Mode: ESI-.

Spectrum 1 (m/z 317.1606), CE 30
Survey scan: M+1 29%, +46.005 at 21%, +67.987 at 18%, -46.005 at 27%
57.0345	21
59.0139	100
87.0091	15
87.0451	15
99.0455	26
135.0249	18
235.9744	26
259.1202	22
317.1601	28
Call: Tentative composition C15H25O7-. (p = 0.84). tR 1215 s.
Peaks:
- 317.1601 = precursor
- 99.0455 = C5H7O2-
- 87.0451 = C4H7O2-
- 87.0091 = C3H3O3-
- 59.0139 = C2H3O2-
- 57.0345 = C3H5O-

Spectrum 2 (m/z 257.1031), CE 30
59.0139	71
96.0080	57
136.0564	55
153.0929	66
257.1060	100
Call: Tentative composition C12H17O6-. (p = 0.80) The spectrum may be mixed. tR 1215 s.
Chance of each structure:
- 3-(3,4-dimethoxyphenyl)propane-1,2-diol, COc1ccc(CC(O)CO)cc1OC as [M+HCOO]-: 5%
- 2-(2-acetyloxyethyl)cyclohexane-1,4-dicarboxylic acid, CC(=O)OCCC1CC(C(=O)O)CCC1C(=O)O as [M-H]-: 4%
- 3,5-diacetyloxy-4-methylcyclohexane-1-carboxylic acid, CC(=O)OC1CC(C(=O)O)CC(OC(C)=O)C1C as [M-H]-: 4%
- none of these: 87%
Peaks:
- 257.1060 = precursor
- 153.0929 = C9H13O2- (loss of C3H4O4)
- 59.0139 = C2H3O2- (loss of C10H14O4)

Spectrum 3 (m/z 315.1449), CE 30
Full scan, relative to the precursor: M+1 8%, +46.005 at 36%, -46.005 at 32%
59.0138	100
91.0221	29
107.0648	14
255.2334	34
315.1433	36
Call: Tentative composition C15H23O7-. Another ion of the same compound would help confirm this. (p = 0.82). tR 1215 s.
Peaks:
- 315.1433 = precursor
- 59.0138 = C2H3O2-

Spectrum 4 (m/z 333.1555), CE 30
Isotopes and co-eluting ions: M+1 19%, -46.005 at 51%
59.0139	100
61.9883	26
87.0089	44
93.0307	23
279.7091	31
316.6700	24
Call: Tentative composition C15H25O8-. (p = 0.63). tR 1215 s.
Peaks:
- 87.0089 = C3H3O3-
- 59.0139 = C2H3O2-

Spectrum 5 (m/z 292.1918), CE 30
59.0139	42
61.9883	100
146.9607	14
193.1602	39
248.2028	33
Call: Tentative composition C17H26NO3-. This scan alone may not settle the call. (p = 0.78). tR 1215 s.
Peaks:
- 248.2028 = C16H26NO- (loss of CO2)
- 193.1602 = C13H21O- (loss of C4H5NO2)
- 59.0139 = C2H3O2-

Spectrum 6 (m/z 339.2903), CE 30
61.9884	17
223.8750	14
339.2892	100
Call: Tentative composition C21H39O3-. This scan alone may not settle the call. The spectrum may be mixed. tR 1215 s.

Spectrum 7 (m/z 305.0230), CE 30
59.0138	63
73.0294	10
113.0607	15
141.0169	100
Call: Likely salt cluster ion: C8H12O8Na3-. (p = 0.97) The spectrum may be mixed. tR 1215 s.

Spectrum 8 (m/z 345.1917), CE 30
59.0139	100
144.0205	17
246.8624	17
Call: Composition C17H29O7-; not identified further. This scan alone may not settle the call. (p = 0.95) The spectrum may be mixed. tR 1215 s.
Peaks:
- 59.0139 = C2H3O2-

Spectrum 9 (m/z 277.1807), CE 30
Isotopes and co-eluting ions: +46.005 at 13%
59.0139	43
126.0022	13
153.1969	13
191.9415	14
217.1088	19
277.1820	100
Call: Composition C17H25O3-; not identified further. tR 1215 s.

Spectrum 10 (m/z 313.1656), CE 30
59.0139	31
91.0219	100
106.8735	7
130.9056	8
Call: Tentative composition C16H25O6-. Another ion of the same compound would help confirm this. Much of the strong signal is not assigned to this ion. The spectrum may be mixed. tR 1215 s.

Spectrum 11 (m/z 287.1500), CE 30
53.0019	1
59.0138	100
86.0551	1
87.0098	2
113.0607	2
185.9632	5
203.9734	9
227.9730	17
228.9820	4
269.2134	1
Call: Tentative composition C14H23O6-. (p = 0.57) The spectrum may be mixed. tR 1216 s.
Peaks:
- 59.0138 = C2H3O2-

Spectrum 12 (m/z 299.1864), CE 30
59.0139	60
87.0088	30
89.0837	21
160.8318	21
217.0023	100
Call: Tentative composition C16H27O5-. This scan alone may not settle the call. The spectrum may be mixed. tR 1216 s.

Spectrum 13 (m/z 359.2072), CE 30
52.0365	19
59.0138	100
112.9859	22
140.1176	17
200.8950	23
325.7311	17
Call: Tentative composition C18H31O7-. This scan alone may not settle the call. (p = 0.85) The spectrum may be mixed. tR 1216 s.
Peaks:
- 59.0138 = C2H3O2-

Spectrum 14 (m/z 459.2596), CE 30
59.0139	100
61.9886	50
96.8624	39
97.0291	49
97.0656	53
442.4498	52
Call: Tentative composition C23H39O9-. Another ion of the same compound would help confirm this. (p = 0.70) The spectrum may be mixed. tR 1216 s.
Peaks:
- 97.0656 = C6H9O-
- 97.0291 = C5H5O2-
- 59.0139 = C2H3O2-

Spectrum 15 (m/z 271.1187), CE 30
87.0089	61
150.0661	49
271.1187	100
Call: Composition C13H19O6-; not identified further. This scan alone may not settle the call. (p = 0.96) The spectrum may be mixed. tR 1216 s.
Peaks:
- 271.1187 = precursor
- 87.0089 = C3H3O3- (loss of C10H16O3)

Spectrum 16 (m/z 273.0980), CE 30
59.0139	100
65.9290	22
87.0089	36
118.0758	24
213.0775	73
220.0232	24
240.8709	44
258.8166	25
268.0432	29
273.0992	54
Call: Tentative composition C12H17O7-. This scan alone may not settle the call. (p = 0.88) The spectrum may be mixed. tR 1217 s.
Peaks:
- 273.0992 = precursor
- 213.0775 = C10H13O5- (loss of C2H4O2)
- 87.0089 = C3H3O3- (loss of C9H14O4)
- 59.0139 = C2H3O2-

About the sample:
Species: Caenorhabditis elegans
Mass spectrometer: Thermo Orbitrap ID-X Tribrid
This injection: time: day 1 adult; medium: NGM plates with OP50, 51 mM NaCl; genotype: osm-8(dr170) mutant; material: whole worms (day 1 adults); method: negative mode lipidomics, C18; chromatography: Reversed phase; Thermo Accucore Vanquish C18+ UHPLC (100 x 2.1mm, 1.5um)
Dataset: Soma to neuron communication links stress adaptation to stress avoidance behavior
